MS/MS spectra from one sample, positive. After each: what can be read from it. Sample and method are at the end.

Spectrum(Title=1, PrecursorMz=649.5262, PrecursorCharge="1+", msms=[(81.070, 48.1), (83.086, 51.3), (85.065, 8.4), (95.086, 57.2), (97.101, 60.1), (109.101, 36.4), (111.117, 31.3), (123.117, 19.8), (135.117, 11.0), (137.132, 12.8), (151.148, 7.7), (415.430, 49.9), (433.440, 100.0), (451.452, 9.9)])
Ion formula C36H73O9+; adduct and structure open. (p = 0.99). tR 6.6 min.
Annotated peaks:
451.452 = C30H59O2+
151.148 = C11H19+
137.132 = C10H17+
135.117 = C10H15+
123.117 = C9H15+
111.117 = C8H15+
109.101 = C8H13+
97.101 = C7H13+
95.086 = C7H11+
85.065 = C5H9O+
83.086 = C6H11+
81.070 = C6H9+

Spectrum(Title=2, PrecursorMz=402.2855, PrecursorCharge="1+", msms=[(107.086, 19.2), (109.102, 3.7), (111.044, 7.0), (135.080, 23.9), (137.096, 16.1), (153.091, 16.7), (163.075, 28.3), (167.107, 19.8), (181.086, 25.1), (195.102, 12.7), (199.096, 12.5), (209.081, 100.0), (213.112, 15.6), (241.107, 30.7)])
Best ion formula, uncertain: C21H40NO6+. (p = 0.88). tR 6.7 min.
Annotated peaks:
213.112 = C11H17O4+
209.081 = C11H13O4+
199.096 = C10H15O4+
195.102 = C11H15O3+
181.086 = C10H13O3+
167.107 = C10H15O2+
163.075 = C10H11O2+
153.091 = C9H13O2+
137.096 = C9H13O+
135.080 = C9H11O+
111.044 = C6H7O2+
107.086 = C8H11+

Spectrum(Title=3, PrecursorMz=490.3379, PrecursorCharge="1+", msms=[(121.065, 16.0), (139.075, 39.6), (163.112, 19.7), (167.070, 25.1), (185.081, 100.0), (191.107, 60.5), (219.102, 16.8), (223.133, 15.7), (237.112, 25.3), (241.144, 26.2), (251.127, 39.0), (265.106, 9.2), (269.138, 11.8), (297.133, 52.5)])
C25H48NO8+; most likely C25H44O8 as [M+NH4]+. No structure assigned. (p = 0.76). tR 6.7 min.
Annotated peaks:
269.138 = C14H21O5+
265.106 = C14H17O5+
251.127 = C14H19O4+
241.144 = C13H21O4+
237.112 = C13H17O4+
223.133 = C13H19O3+
219.102 = C13H15O3+
191.107 = C12H15O2+
185.081 = C9H13O4+
167.070 = C9H11O3+
163.112 = C11H15O+
139.075 = C8H11O2+
121.065 = C8H9O+

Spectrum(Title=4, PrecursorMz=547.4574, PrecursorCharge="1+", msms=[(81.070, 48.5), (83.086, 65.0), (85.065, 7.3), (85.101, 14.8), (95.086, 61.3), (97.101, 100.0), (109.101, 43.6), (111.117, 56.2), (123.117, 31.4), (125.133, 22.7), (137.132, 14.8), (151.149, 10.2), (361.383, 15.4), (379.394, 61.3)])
Best ion formula, uncertain: C31H63O7+. (p = 0.64). tR 6.8 min.
Annotated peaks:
379.394 = C26H51O+
151.149 = C11H19+
137.132 = C10H17+
125.133 = C9H17+
123.117 = C9H15+
111.117 = C8H15+
109.101 = C8H13+
97.101 = C7H13+
95.086 = C7H11+
85.101 = C6H13+
85.065 = C5H9O+
83.086 = C6H11+
81.070 = C6H9+

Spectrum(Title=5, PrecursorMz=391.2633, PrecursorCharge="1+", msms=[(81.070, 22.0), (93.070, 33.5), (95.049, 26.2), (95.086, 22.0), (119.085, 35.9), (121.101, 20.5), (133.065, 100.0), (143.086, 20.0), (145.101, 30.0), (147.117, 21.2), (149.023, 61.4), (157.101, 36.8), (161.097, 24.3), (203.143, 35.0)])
Best ion formula, uncertain: C27H35O2+. (p = 0.61). tR 6.8 min.
Ranked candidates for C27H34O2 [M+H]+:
CC(C=CC=O)=CC=CC=C(C)C=CC=C(C)C=CC1=C(C)C(=O)CCC1(C)C (in silico) (21%)
something else (79%)
Annotated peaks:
203.143 = C14H19O+
161.097 = C11H13O+
157.101 = C12H13+
147.117 = C11H15+
145.101 = C11H13+
143.086 = C11H11+
133.065 = C9H9O+
121.101 = C9H13+
119.085 = C9H11+
95.086 = C7H11+
95.049 = C6H7O+
93.070 = C7H9+
81.070 = C6H9+

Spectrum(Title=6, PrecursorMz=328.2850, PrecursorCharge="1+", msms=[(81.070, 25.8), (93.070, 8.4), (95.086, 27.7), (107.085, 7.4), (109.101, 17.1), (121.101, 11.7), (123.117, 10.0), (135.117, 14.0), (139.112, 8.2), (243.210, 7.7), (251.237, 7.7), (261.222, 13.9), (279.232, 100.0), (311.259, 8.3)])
Tentatively the lipid FA 18:2;O methyl ester (C19H34O3, [M+NH4]+). (p = 0.56). tR 6.9 min.
Annotated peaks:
311.259 = C19H35O3+
279.232 = C18H31O2+
261.222 = C18H29O+
251.237 = C17H31O+
243.210 = C18H27+
139.112 = C9H15O+
135.117 = C10H15+
123.117 = C9H15+
121.101 = C9H13+
109.101 = C8H13+
107.085 = C8H11+
95.086 = C7H11+
93.070 = C7H9+
81.070 = C6H9+

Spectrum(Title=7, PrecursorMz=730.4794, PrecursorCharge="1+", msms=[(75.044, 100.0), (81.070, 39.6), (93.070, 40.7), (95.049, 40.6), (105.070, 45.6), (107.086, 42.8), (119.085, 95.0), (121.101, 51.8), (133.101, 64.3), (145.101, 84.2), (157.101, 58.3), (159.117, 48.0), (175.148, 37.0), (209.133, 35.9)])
Fragments with one fitting formula: 159.117 C12H15+, 157.101 C12H13+, 145.101 C11H13+, 133.101 C10H13+, 121.101 C9H13+, 119.085 C9H11+, 107.086 C8H11+, 105.070 C8H9+, 95.049 C6H7O+, 93.070 C7H9+, 81.070 C6H9+, 75.044 C3H7O2+. Candidate ion formulas, none certain: C42H69NO7P+ 0.18. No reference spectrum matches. tR 6.9 min.

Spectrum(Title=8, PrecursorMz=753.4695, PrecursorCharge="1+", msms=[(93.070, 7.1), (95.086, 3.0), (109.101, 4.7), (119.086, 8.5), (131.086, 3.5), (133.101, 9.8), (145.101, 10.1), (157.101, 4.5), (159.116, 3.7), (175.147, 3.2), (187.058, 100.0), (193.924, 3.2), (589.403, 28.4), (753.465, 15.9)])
C46H66NaO7+; most likely C46H66O7 as [M+Na]+. No structure assigned. (p = 0.70). tR 6.9 min.
Ranked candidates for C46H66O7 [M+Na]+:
Myxoxanthophyll, CC(C=CC=C(C)C=CC=C(C)C=CC(OC1OC(C)C(O)C(O)C1O)C(C)(C)O)=CC=CC=C(C)C=CC=C(C)C=CC1=C(C)CC(O)CC1(C)C (15%)
something else (85%)
Annotated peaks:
753.465 = C46H66NaO7+ precursor
589.403 = C40H54NaO2+
187.058 = C6H12NaO5+
157.101 = C12H13+
145.101 = C11H13+
133.101 = C10H13+
119.086 = C9H11+
109.101 = C8H13+
93.070 = C7H9+

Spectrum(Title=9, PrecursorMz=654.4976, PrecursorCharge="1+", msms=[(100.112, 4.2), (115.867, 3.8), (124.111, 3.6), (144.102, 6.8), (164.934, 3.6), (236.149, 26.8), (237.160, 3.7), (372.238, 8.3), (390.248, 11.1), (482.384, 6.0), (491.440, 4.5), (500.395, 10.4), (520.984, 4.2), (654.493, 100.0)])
Fragments with one fitting formula: 144.102 C7H14NO2+, 100.112 C6H14N+. Candidate ion formulas, none certain: C37H68NO8+ 0.10. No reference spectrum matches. tR 6.9 min.

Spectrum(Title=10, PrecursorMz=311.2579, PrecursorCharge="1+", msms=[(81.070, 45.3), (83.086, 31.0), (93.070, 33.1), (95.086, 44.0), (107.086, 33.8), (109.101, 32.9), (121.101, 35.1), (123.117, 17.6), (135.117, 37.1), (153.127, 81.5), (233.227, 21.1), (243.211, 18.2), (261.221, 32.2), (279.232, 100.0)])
Probably FA 18:2;O methyl ester, C19H34O3, as [M+H]+. (p = 0.79). tR 7.0 min.
Annotated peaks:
279.232 = C18H31O2+
261.221 = C18H29O+
243.211 = C18H27+
233.227 = C17H29+
153.127 = C10H17O+
135.117 = C10H15+
123.117 = C9H15+
121.101 = C9H13+
109.101 = C8H13+
107.086 = C8H11+
95.086 = C7H11+
93.070 = C7H9+
83.086 = C6H11+
81.070 = C6H9+

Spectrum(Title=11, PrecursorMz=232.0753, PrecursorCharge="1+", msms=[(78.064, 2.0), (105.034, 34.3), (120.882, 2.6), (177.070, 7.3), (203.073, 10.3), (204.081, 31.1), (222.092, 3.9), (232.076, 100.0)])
Likely 2-Cyano-3,3-diphenylacrylic acid, N#CC(C(=O)O)=C(c1ccccc1)c1ccccc1 (C16H11NO2, [M+H-H2O]+). Likely class: Benzene and substituted derivatives. (p = 0.80). tR 7.0 min.
Ranked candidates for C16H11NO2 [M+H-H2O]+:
2-Cyano-3,3-diphenylacrylic acid, N#CC(C(=O)O)=C(c1ccccc1)c1ccccc1 (80%)
something else (20%)
Annotated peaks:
232.076 = C16H10NO+ precursor
204.081 = C15H10N+
203.073 = C15H9N+•
177.070 = C14H9+
105.034 = C7H5O+

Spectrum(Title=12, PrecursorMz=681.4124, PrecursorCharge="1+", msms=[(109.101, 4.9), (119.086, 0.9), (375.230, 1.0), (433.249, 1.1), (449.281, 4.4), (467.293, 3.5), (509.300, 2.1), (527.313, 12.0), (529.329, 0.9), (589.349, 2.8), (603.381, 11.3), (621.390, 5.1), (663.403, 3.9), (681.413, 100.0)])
[M+Na]+ of C42H58O6; best candidate, uncertain: Fucoxanthin, CC(=O)OC1CC(C)(C)C(=C=CC(C)=CC=CC(C)=CC=CC=C(C)C=CC=C(C)C(=O)CC23OC2(C)CC(O)CC3(C)C)C(C)(O)C1. (p = 0.56). tR 7.0 min.
Ranked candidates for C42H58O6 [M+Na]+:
Fucoxanthin, CC(=O)OC1CC(C)(C)C(=C=CC(C)=CC=CC(C)=CC=CC=C(C)C=CC=C(C)C(=O)CC23OC2(C)CC(O)CC3(C)C)C(C)(O)C1 (56%)
something else (44%)
Annotated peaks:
681.413 = C42H58NaO6+ precursor
663.403 = C42H56NaO5+
621.390 = C40H54NaO4+
589.349 = C35H50NaO6+
529.329 = C33H46NaO4+
509.300 = C33H42NaO3+
449.281 = C31H38NaO+
433.249 = C30H34NaO+
375.230 = C24H32NaO2+
119.086 = C9H11+
109.101 = C8H13+

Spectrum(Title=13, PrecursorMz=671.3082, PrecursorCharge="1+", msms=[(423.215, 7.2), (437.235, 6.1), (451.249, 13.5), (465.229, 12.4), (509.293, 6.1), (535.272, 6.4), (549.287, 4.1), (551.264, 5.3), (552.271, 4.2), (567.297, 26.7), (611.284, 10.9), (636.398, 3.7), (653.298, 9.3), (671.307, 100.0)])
Losses from the precursor: H2O to 653.298. Candidate ion formulas, none certain: C37H43N4O8+ 0.17; C37H51O7S2+ 0.10. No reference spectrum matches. tR 7.0 min.

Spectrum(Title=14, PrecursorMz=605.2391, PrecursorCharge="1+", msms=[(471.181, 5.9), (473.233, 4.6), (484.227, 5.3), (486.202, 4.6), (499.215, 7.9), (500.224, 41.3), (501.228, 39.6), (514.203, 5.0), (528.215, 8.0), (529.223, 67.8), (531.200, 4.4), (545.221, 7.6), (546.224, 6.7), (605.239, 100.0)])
[M+H]+ of C35H32N4O6; best candidate, uncertain: C=Cc1c(C)c2cc3nc(c4c5[nH]c(cc6nc(cc1[nH]2)C(C)=C6CC)c(C)c5C(=O)C4(O)C(=O)OC)C(C=CC(=O)O)=C3C. Likely class: Tetrapyrroles and derivatives. (p = 0.55). tR 7.0 min.
Ranked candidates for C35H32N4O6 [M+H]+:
C=Cc1c(C)c2cc3nc(c4c5[nH]c(cc6nc(cc1[nH]2)C(C)=C6CC)c(C)c5C(=O)C4(O)C(=O)OC)C(C=CC(=O)O)=C3C (55%)
something else (45%)
Annotated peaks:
605.239 = C35H33N4O6+ precursor
529.223 = C33H29N4O3+
514.203 = C34H28NO4+
500.224 = C34H30NO3+
486.202 = C28H28N3O5+
484.227 = C34H30NO2+

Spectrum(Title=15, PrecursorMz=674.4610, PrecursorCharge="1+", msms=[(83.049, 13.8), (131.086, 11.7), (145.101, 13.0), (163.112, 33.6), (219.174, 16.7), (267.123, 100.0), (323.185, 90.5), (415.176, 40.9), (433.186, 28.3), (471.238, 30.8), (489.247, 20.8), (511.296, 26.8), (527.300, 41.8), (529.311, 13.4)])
Likely CC(C)(C)c1cc(CCC(=O)OCC(CO)(CO)COC(=O)CCc2cc(C(C)(C)C)c(O)c(C(C)(C)C)c2)cc(C(C)(C)C)c1O (C39H60O8, [M+NH4]+). (p = 0.73). tR 7.1 min.
Ranked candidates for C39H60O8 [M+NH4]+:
CC(C)(C)c1cc(CCC(=O)OCC(CO)(CO)COC(=O)CCc2cc(C(C)(C)C)c(O)c(C(C)(C)C)c2)cc(C(C)(C)C)c1O (73%)
something else (27%)
Annotated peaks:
489.247 = C27H37O8+
433.186 = C23H29O8+
323.185 = C18H27O5+
267.123 = C14H19O5+
219.174 = C15H23O+
163.112 = C11H15O+
145.101 = C11H13+
131.086 = C10H11+
83.049 = C5H7O+

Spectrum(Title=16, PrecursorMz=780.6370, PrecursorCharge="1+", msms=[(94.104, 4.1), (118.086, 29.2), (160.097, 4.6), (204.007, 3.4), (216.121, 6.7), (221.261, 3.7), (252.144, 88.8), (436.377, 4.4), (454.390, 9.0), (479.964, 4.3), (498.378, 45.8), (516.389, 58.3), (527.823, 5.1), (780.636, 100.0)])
Best ion formula, uncertain: C46H86NO8+. (p = 0.62). tR 7.1 min.
Annotated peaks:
780.636 = C46H86NO8+ precursor
516.389 = C28H54NO7+
498.378 = C28H52NO6+
454.390 = C27H52NO4+
436.377 = C27H50NO3+
252.144 = C10H22NO6+
160.097 = C7H14NO3+
118.086 = C5H12NO2+

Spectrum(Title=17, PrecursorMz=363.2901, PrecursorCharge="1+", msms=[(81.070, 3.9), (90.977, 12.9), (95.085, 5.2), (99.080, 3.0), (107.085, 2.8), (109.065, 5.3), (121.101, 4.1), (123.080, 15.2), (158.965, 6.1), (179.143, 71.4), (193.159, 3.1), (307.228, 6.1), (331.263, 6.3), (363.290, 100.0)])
Tentatively methyl 11-(3,4-dimethyl-5-pentylfuran-2-yl)undec-10-enoate, CCCCCc1oc(C=CCCCCCCCCC(=O)OC)c(C)c1C or a related isomer (C23H38O3, [M+H]+). (p = 0.54). tR 7.1 min.
Ranked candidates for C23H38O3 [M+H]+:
methyl 11-(3,4-dimethyl-5-pentylfuran-2-yl)undec-10-enoate, CCCCCc1oc(C=CCCCCCCCCC(=O)OC)c(C)c1C (54%)
something else (46%)
Annotated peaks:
363.290 = C23H39O3+ precursor
331.263 = C22H35O2+
307.228 = C19H31O3+
193.159 = C13H21O+
179.143 = C12H19O+
123.080 = C8H11O+
121.101 = C9H13+
109.065 = C7H9O+
99.080 = C6H11O+
95.085 = C7H11+
81.070 = C6H9+

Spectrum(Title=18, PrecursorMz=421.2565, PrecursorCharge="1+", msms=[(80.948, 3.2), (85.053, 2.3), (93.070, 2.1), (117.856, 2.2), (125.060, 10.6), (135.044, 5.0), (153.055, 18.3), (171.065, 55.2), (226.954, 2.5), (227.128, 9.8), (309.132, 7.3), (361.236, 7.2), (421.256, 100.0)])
C22H38NaO6+; most likely C22H38O6 as [M+Na]+. No structure assigned. (p = 0.77). tR 7.2 min.
Annotated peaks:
421.256 = C22H38NaO6+ precursor
309.132 = C14H22NaO6+
227.128 = C12H19O4+
171.065 = C8H11O4+
153.055 = C8H9O3+
135.044 = C8H7O2+
125.060 = C7H9O2+

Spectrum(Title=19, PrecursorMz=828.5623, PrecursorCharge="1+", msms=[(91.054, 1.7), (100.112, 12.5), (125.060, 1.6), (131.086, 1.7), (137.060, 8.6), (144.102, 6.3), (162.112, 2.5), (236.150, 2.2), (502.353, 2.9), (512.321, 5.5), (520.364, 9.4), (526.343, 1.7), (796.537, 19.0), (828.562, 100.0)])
Losses from the precursor: CH4O to 796.537. Fragments with one fitting formula: 162.112 C7H16NO3+, 144.102 C7H14NO2+, 131.086 C10H11+, 125.060 C7H9O2+, 100.112 C6H14N+, 91.054 C7H7+. No confident formula. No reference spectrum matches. tR 7.2 min.

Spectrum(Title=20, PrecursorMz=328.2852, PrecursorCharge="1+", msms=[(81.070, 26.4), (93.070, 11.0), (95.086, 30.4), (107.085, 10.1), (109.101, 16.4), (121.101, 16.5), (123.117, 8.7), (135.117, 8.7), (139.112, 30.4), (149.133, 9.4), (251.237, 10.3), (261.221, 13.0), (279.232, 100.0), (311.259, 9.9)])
C19H38NO3+; most likely C19H34O3 as [M+NH4]+. No structure assigned. (p = 0.90). tR 7.2 min.
Annotated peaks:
311.259 = C19H35O3+
279.232 = C18H31O2+
261.221 = C18H29O+
251.237 = C17H31O+
149.133 = C11H17+
139.112 = C9H15O+
135.117 = C10H15+
123.117 = C9H15+
121.101 = C9H13+
109.101 = C8H13+
107.085 = C8H11+
95.086 = C7H11+
93.070 = C7H9+
81.070 = C6H9+

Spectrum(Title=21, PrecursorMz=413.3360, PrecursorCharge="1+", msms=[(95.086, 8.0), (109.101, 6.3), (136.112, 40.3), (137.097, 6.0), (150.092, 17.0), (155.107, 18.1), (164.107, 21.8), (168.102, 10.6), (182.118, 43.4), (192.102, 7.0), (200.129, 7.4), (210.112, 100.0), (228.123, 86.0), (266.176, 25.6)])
Best ion formula, uncertain: C23H45N2O4+. (p = 0.78). tR 7.3 min.
Annotated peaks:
228.123 = C11H18NO4+
210.112 = C11H16NO3+
200.129 = C10H18NO3+
192.102 = C11H14NO2+
182.118 = C10H16NO2+
168.102 = C9H14NO2+
164.107 = C10H14NO+
155.107 = C9H15O2+
150.092 = C9H12NO+
137.097 = C9H13O+
136.112 = C9H14N+
109.101 = C8H13+
95.086 = C7H11+

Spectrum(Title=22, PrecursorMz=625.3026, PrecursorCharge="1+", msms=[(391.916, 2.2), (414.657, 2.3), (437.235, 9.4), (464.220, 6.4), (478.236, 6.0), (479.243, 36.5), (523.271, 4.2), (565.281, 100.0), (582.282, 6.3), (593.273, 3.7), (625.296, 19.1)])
C36H41N4O6+; most likely C36H40N4O6 as [M+H]+. No structure assigned. (p = 0.79). tR 7.4 min.
Ranked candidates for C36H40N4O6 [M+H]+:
CCC1c2cc3[nH]c4c(c3C)C(=O)C(C(=O)OC)c4c3nc(cc4[nH]c(cc(n2)C1C)c(C(C)=O)c4C)C(C)C3CCC(=O)OC (30%)
CCC1=C(C)c2cc3[nH]c(cc4nc(c5c6[nH]c(cc1n2)c(C)c6=C(O)C5(C)C(=O)OC)C(CCC(=O)OC)C4C)c(C)c3=CO (13%)
C=CC1=Cc2cc3nc(c(COC(C)=O)c4[nH]c(cc5[nH]c(cc1n2)c(C)c5CC)c(C)c4C(=O)OC)C(CCC(=O)OC)C3C (5%)
COC(=O)CCc1c(C)c2cc3nc(cc4nc(cc5[nH]c(cc5C)cc1[nH]2)C(C)=C4CCOC(C)=O)C(C)=C3CCOC(C)=O (4%)
something else (48%)
Annotated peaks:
625.296 = C36H41N4O6+ precursor
565.281 = C34H37N4O4+
523.271 = C32H35N4O3+
437.235 = C28H29N4O+

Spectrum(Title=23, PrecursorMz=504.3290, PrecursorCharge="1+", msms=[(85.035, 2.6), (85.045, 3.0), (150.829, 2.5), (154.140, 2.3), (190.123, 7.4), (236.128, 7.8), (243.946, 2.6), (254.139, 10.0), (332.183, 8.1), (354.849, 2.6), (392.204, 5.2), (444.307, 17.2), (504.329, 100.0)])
Losses from the precursor: C2H4O2 to 444.307. Candidate ion formulas, none certain: C24H46N3O8+ 0.16. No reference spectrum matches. tR 7.4 min.

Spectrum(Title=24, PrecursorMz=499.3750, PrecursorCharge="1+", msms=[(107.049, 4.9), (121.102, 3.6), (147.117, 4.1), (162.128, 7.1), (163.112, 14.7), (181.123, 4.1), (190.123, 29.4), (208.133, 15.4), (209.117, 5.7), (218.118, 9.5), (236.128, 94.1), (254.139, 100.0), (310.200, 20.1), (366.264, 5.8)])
Best ion formula, uncertain: C27H51N2O6+. (p = 0.61). tR 7.5 min.
Annotated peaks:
366.264 = C21H36NO4+
310.200 = C17H28NO4+
254.139 = C13H20NO4+
236.128 = C13H18NO3+
218.118 = C13H16NO2+
209.117 = C12H17O3+
208.133 = C12H18NO2+
190.123 = C12H16NO+
181.123 = C11H17O2+
163.112 = C11H15O+
162.128 = C11H16N+
147.117 = C11H15+
107.049 = C7H7O+

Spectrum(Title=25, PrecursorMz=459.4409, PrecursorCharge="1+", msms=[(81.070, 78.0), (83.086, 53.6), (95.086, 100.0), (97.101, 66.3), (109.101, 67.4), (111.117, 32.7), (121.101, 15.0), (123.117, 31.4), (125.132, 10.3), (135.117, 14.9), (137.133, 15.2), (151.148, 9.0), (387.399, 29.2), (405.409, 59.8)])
Tentatively octacosane-1,3,25,27-tetrol, CC(O)CC(O)CCCCCCCCCCCCCCCCCCCCCC(O)CCO or a related isomer (C28H58O4, [M+H]+). Likely class: Fatty Acyls. (p = 0.51). tR 7.5 min.
Ranked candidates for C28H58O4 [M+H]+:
octacosane-1,3,25,27-tetrol, CC(O)CC(O)CCCCCCCCCCCCCCCCCCCCCC(O)CCO (26%)
OCCCC(O)CCCCCCCCCCCCCCCCCCCCCC(O)CCO (in silico) (3%)
something else (71%)
Annotated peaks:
405.409 = C28H53O+
387.399 = C28H51+
151.148 = C11H19+
137.133 = C10H17+
135.117 = C10H15+
125.132 = C9H17+
123.117 = C9H15+
121.101 = C9H13+
111.117 = C8H15+
109.101 = C8H13+
97.101 = C7H13+
95.086 = C7H11+
83.086 = C6H11+
81.070 = C6H9+

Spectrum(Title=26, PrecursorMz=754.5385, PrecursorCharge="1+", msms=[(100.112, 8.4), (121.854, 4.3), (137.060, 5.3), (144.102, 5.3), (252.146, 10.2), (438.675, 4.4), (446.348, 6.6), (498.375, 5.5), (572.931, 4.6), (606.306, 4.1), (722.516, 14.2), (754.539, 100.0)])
Best ion formula, uncertain: C42H77NO8P+. tR 7.5 min.

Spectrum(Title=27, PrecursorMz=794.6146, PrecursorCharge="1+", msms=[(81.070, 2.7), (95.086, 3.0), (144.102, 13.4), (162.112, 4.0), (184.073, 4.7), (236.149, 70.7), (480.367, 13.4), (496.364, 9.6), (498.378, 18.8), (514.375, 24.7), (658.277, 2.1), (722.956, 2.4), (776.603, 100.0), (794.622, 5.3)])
Losses from the precursor: H2O to 776.603. Fragments with one fitting formula: 144.102 C7H14NO2+. No confident formula. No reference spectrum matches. tR 7.6 min.

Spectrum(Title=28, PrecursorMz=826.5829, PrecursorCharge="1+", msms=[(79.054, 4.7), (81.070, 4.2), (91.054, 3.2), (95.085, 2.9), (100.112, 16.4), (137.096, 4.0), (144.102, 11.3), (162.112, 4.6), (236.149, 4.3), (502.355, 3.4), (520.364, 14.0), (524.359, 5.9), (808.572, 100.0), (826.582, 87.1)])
Losses from the precursor: H2O to 808.572. Fragments with one fitting formula: 144.102 C7H14NO2+, 100.112 C6H14N+. No confident formula. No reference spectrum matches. tR 7.6 min.

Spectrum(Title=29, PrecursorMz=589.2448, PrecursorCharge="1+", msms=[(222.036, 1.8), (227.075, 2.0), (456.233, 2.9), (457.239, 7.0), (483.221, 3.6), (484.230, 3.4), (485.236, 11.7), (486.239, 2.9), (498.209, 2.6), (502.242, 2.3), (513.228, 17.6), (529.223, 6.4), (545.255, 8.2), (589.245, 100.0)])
Losses from the precursor: CO2 to 545.255, C2H4O2 to 529.223. No confident formula. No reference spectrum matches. tR 7.6 min.

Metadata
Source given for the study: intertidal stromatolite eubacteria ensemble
Acquired on: Q Exactive
Preparation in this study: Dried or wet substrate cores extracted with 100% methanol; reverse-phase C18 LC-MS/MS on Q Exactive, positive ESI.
This injection: extract: methanol (100%); core depth: top; material: stromatolite substrate core; method: C18 reverse phase, positive ESI, Q Exactive
Project: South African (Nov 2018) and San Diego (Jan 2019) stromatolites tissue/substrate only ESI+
